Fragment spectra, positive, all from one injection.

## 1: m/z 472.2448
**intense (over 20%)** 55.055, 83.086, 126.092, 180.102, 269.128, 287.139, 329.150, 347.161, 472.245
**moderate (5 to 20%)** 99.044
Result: Ion formula probably C25H34N3O6+. tR 215 s.
Assigned peaks: m/z 55.055 C4H7+; m/z 83.086 C6H11+; m/z 99.044 C5H7O2+; m/z 126.092 C7H12NO+; m/z 180.102 C10H14NO2+; m/z 269.128 C16H17N2O2+; m/z 287.139 C16H19N2O3+; m/z 329.150 C18H21N2O4+; m/z 347.161 C18H23N2O5+; m/z 472.245 precursor

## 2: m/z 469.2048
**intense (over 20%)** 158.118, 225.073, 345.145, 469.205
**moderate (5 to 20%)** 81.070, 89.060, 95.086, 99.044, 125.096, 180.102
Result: Likely formula C21H34O10 ([M+Na]+, ion C21H34NaO10+). Another ion of the same compound would help confirm this. tR 215 s.
Assigned peaks: m/z 81.070 C6H9+; m/z 89.060 C4H9O2+; m/z 95.086 C7H11+; m/z 99.044 C5H7O2+; m/z 125.096 C8H13O+; m/z 225.073 C9H14NaO5+; m/z 469.205 precursor

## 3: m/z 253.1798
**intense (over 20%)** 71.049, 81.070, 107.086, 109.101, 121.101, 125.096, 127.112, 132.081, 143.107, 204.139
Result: Likely formula C15H24O3 ([M+H]+, ion C15H25O3+). tR 216 s.
Assigned peaks: m/z 71.049 C4H7O+; m/z 81.070 C6H9+; m/z 107.086 C8H11+; m/z 109.101 C8H13+; m/z 121.101 C9H13+; m/z 125.096 C8H13O+; m/z 127.112 C8H15O+; m/z 143.107 C8H15O2+

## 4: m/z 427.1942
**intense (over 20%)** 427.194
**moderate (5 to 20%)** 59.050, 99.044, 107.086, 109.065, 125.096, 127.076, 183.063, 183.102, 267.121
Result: Likely formula C19H32O9 ([M+Na]+, ion C19H32NaO9+). A better scan would help confirm this. tR 217 s.
Assigned peaks: m/z 59.050 C3H7O+; m/z 99.044 C5H7O2+; m/z 107.086 C8H11+; m/z 109.065 C7H9O+; m/z 125.096 C8H13O+; m/z 127.076 C7H11O2+; m/z 183.063 C7H12NaO4+; m/z 183.102 C10H15O3+; m/z 267.121 C12H20NaO5+; m/z 427.194 precursor

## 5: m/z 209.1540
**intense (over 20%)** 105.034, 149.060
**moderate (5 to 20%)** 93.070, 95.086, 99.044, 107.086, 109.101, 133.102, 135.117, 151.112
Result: Likely formula C13H20O2 ([M+H]+, ion C13H21O2+). tR 217 s.
Ranked candidates for C13H20O2 [M+H]+: CC(=O)C=CC12OC1(C)CCCC2(C)C (0.13); CC1=CC(=O)CC(C)(C)C1C=CC(C)O (0.06); none of these (0.81)
Assigned peaks: m/z 93.070 C7H9+; m/z 95.086 C7H11+; m/z 99.044 C5H7O2+; m/z 105.034 C7H5O+; m/z 107.086 C8H11+; m/z 109.101 C8H13+; m/z 133.102 C10H13+; m/z 135.117 C10H15+; m/z 151.112 C10H15O+

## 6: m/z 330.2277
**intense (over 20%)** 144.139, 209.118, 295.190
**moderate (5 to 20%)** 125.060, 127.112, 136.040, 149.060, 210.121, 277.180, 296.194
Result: Composition C17H32NO5+; not identified further. tR 217 s.
Assigned peaks: m/z 125.060 C7H9O2+; m/z 127.112 C8H15O+; m/z 149.060 C9H9O2+; m/z 277.180 C17H25O3+; m/z 295.190 C17H27O4+

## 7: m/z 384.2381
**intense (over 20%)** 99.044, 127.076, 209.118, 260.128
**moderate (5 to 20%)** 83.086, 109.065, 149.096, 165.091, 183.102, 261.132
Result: Likely formula C20H30O6 ([M+NH4]+, ion C20H34NO6+). tR 218 s.
Assigned peaks: m/z 83.086 C6H11+; m/z 99.044 C5H7O2+; m/z 109.065 C7H9O+; m/z 127.076 C7H11O2+; m/z 149.096 C10H13O+; m/z 165.091 C10H13O2+; m/z 183.102 C10H15O3+; m/z 209.118 C12H17O3+

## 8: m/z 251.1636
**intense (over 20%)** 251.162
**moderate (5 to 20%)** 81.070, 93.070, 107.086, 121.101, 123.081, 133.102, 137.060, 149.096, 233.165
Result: Formula candidates: C15H23O3+, score 0.81. Under C15H23O3+: peaks explained: 149.096 C10H13O+, 137.060 C8H9O2+, 133.102 C10H13+, 123.081 C8H11O+, 121.101 C9H13+, 107.086 C8H11+, 93.070 C7H9+, 81.070 C6H9+. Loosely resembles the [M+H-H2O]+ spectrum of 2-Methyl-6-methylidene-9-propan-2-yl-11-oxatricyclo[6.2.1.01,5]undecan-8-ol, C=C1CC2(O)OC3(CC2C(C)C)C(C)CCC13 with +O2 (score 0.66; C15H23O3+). tR 218 s.

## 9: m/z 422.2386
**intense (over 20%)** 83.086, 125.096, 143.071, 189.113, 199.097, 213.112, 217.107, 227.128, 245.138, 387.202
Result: Ion formula probably C19H36NO9+. tR 219 s.
Assigned peaks: m/z 83.086 C6H11+; m/z 125.096 C8H13O+; m/z 143.071 C7H11O3+; m/z 189.113 C9H17O4+; m/z 199.097 C10H15O4+; m/z 213.112 C11H17O4+; m/z 217.107 C10H17O5+; m/z 227.128 C12H19O4+; m/z 245.138 C12H21O5+; m/z 387.202 C19H31O8+

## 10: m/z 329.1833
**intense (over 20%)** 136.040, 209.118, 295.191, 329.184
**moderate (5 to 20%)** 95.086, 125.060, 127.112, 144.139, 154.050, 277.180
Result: Low-mass fragments fit 154.050 C7H8NO3+, 144.139 C8H18NO+, 127.112 C8H15O+, 125.060 C7H9O2+, 95.086 C7H11+. tR 219 s.

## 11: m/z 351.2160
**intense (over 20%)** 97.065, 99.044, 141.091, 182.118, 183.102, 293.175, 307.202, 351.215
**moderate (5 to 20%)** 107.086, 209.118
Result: Low-mass fragments fit 141.091 C8H13O2+, 107.086 C8H11+, 99.044 C5H7O2+, 97.065 C6H9O+. tR 219 s.

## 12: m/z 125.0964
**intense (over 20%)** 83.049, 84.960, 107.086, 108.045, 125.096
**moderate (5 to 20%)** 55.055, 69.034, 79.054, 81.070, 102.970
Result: Likely formula C8H12O ([M+H]+, ion C8H13O+). tR 220 s.
Assigned peaks: m/z 55.055 C4H7+; m/z 69.034 C4H5O+; m/z 79.054 C6H7+; m/z 81.070 C6H9+; m/z 83.049 C5H7O+; m/z 107.086 C8H11+; m/z 125.096 precursor

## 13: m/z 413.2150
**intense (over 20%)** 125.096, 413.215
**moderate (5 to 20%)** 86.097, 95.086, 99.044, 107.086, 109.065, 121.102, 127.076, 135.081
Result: Low-mass fragments fit 135.081 C9H11O+, 127.076 C7H11O2+, 125.096 C8H13O+, 121.102 C9H13+, 109.065 C7H9O+, 107.086 C8H11+, 99.044 C5H7O2+, 95.086 C7H11+, 86.097 C5H12N+. Possible markers: 86.097 (leucine or isoleucine immonium). tR 222 s.

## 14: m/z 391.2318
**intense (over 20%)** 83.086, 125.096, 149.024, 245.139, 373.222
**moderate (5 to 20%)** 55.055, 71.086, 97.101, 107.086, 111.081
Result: Ion formula probably C19H35O8+. tR 222 s.
Assigned peaks: m/z 55.055 C4H7+; m/z 71.086 C5H11+; m/z 83.086 C6H11+; m/z 97.101 C7H13+; m/z 107.086 C8H11+; m/z 111.081 C7H11O+; m/z 125.096 C8H13O+; m/z 149.024 C8H5O3+; m/z 245.139 C12H21O5+; m/z 373.222 C19H33O7+

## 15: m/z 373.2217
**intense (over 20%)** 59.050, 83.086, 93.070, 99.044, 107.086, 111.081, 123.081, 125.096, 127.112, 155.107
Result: Likely formula C19H32O7 ([M+H]+, ion C19H33O7+). tR 222 s.
Assigned peaks: m/z 59.050 C3H7O+; m/z 83.086 C6H11+; m/z 93.070 C7H9+; m/z 99.044 C5H7O2+; m/z 107.086 C8H11+; m/z 111.081 C7H11O+; m/z 123.081 C8H11O+; m/z 125.096 C8H13O+; m/z 127.112 C8H15O+; m/z 155.107 C9H15O2+

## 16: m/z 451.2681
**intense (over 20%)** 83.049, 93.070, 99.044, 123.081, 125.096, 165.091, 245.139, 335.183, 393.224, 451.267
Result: Ion formula probably C23H40NaO7+. Another ion of the same compound would help confirm this. tR 223 s.
Assigned peaks: m/z 83.049 C5H7O+; m/z 93.070 C7H9+; m/z 99.044 C5H7O2+; m/z 123.081 C8H11O+; m/z 125.096 C8H13O+; m/z 165.091 C10H13O2+; m/z 245.139 C12H21O5+; m/z 335.183 C17H28NaO5+; m/z 393.224 C20H34NaO6+; m/z 451.267 precursor

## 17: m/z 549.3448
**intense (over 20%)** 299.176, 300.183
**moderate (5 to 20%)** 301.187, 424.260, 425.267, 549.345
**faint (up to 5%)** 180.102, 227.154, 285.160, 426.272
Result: Ion formula probably C32H45N4O4+. Class: Tetrapyrroles and derivatives. A better scan would help confirm this. tR 223 s.
Assigned peaks: m/z 299.176 C18H23N2O2+; m/z 300.183 C18H24N2O2+•; m/z 424.260 C25H34N3O3+; m/z 549.345 precursor

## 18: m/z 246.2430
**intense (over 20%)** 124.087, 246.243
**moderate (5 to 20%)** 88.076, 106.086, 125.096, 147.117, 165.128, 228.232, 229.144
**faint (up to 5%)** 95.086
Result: Composition C14H32NO2+; not identified further. tR 225 s.

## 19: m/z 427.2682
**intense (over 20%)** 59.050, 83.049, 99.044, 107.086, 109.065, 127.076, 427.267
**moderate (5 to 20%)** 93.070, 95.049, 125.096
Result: A weak lead: MG 18:1;O3, C21H40O7, [M+Na]+. Another ion of the same compound would help confirm this. tR 226 s.
Assigned peaks: m/z 59.050 C3H7O+; m/z 83.049 C5H7O+; m/z 93.070 C7H9+; m/z 95.049 C6H7O+; m/z 99.044 C5H7O2+; m/z 107.086 C8H11+; m/z 109.065 C7H9O+; m/z 125.096 C8H13O+; m/z 127.076 C7H11O2+; m/z 427.267 precursor

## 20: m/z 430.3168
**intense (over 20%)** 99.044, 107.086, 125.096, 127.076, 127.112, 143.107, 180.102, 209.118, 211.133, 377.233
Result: Ion formula probably C23H44NO6+. tR 226 s.
Assigned peaks: m/z 99.044 C5H7O2+; m/z 107.086 C8H11+; m/z 125.096 C8H13O+; m/z 127.076 C7H11O2+; m/z 127.112 C8H15O+; m/z 143.107 C8H15O2+; m/z 180.102 C10H14NO2+; m/z 209.118 C12H17O3+; m/z 211.133 C12H19O3+

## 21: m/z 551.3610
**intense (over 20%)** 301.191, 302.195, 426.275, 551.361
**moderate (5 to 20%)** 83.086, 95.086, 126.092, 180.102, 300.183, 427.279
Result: Ion formula probably C32H47N4O4+. tR 227 s.
Assigned peaks: m/z 83.086 C6H11+; m/z 95.086 C7H11+; m/z 126.092 C7H12NO+; m/z 180.102 C10H14NO2+; m/z 300.183 C18H24N2O2+•; m/z 301.191 C18H25N2O2+; m/z 426.275 C25H36N3O3+; m/z 551.361 precursor

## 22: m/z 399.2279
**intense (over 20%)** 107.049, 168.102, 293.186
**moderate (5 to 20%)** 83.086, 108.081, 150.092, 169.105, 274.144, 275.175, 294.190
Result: Likely formula C23H30N2O4 ([M+H]+, ion C23H31N2O4+). tR 227 s.
Assigned peaks: m/z 83.086 C6H11+; m/z 107.049 C7H7O+; m/z 108.081 C7H10N+; m/z 150.092 C9H12NO+; m/z 168.102 C9H14NO2+; m/z 274.144 C16H20NO3+; m/z 275.175 C16H23N2O2+; m/z 293.186 C16H25N2O3+

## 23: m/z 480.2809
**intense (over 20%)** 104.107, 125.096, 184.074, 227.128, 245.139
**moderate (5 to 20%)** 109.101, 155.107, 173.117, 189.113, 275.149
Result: Composition C22H42NO10+; not identified further. A better scan would help confirm this. tR 228 s.
Assigned peaks: m/z 109.101 C8H13+; m/z 125.096 C8H13O+; m/z 155.107 C9H15O2+; m/z 173.117 C9H17O3+; m/z 184.074 C9H12O4+•; m/z 189.113 C9H17O4+; m/z 227.128 C12H19O4+; m/z 245.139 C12H21O5+; m/z 275.149 C13H23O6+

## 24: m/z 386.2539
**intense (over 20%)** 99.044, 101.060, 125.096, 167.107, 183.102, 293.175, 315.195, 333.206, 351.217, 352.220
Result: Ion formula probably C20H36NO6+. tR 228 s.
Assigned peaks: m/z 99.044 C5H7O2+; m/z 101.060 C5H9O2+; m/z 125.096 C8H13O+; m/z 167.107 C10H15O2+; m/z 183.102 C10H15O3+; m/z 293.175 C17H25O4+; m/z 315.195 C20H27O3+; m/z 333.206 C20H29O4+; m/z 351.217 C20H31O5+

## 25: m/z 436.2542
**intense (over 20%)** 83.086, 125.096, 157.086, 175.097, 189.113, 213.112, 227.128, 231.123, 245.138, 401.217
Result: Ion formula probably C20H38NO9+. tR 228 s.
Assigned peaks: m/z 83.086 C6H11+; m/z 125.096 C8H13O+; m/z 157.086 C8H13O3+; m/z 175.097 C8H15O4+; m/z 189.113 C9H17O4+; m/z 213.112 C11H17O4+; m/z 227.128 C12H19O4+; m/z 231.123 C11H19O5+; m/z 245.138 C12H21O5+; m/z 401.217 C20H33O8+

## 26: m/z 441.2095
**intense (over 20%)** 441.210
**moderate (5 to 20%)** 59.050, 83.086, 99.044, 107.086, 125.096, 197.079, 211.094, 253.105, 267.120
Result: Ion formula probably C20H34NaO9+. tR 229 s.
Assigned peaks: m/z 59.050 C3H7O+; m/z 83.086 C6H11+; m/z 99.044 C5H7O2+; m/z 107.086 C8H11+; m/z 125.096 C8H13O+; m/z 197.079 C8H14NaO4+; m/z 211.094 C9H16NaO4+; m/z 253.105 C11H18NaO5+; m/z 267.120 C12H20NaO5+; m/z 441.210 precursor

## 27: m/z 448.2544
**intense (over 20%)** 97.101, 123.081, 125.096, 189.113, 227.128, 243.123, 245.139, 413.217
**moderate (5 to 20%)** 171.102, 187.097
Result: Ion formula probably C21H38NO9+. tR 229 s.
Assigned peaks: m/z 97.101 C7H13+; m/z 123.081 C8H11O+; m/z 125.096 C8H13O+; m/z 171.102 C9H15O3+; m/z 187.097 C9H15O4+; m/z 189.113 C9H17O4+; m/z 227.128 C12H19O4+; m/z 243.123 C12H19O5+; m/z 245.139 C12H21O5+; m/z 413.217 C21H33O8+

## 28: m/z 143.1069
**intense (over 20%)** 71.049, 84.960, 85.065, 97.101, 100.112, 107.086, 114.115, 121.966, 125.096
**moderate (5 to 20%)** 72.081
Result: Likely formula C8H14O2 ([M+H]+, ion C8H15O2+). tR 230 s.
Assigned peaks: m/z 71.049 C4H7O+; m/z 85.065 C5H9O+; m/z 97.101 C7H13+; m/z 107.086 C8H11+; m/z 125.096 C8H13O+

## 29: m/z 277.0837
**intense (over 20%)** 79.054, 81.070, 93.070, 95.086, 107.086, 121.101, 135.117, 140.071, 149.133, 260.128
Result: Ion formula probably C13H18KO4+. Another ion of the same compound would help confirm this. tR 230 s.
Assigned peaks: m/z 79.054 C6H7+; m/z 81.070 C6H9+; m/z 93.070 C7H9+; m/z 95.086 C7H11+; m/z 107.086 C8H11+; m/z 121.101 C9H13+; m/z 135.117 C10H15+; m/z 149.133 C11H17+

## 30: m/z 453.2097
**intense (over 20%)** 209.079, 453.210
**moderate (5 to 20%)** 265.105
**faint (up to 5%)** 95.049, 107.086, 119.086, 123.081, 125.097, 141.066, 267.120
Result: Likely formula C21H34O9 ([M+Na]+, ion C21H34NaO9+). tR 230 s.
Assigned peaks: m/z 95.049 C6H7O+; m/z 107.086 C8H11+; m/z 119.086 C9H11+; m/z 123.081 C8H11O+; m/z 125.097 C8H13O+; m/z 209.079 C9H14NaO4+; m/z 265.105 C12H18NaO5+; m/z 267.120 C12H20NaO5+; m/z 453.210 precursor

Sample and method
Organism: Homo sapiens
MS platform: Q Exactive
Study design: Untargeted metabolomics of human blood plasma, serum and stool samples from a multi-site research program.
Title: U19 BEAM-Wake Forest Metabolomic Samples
Tags: Serum, Plasma, Fecal
Accession: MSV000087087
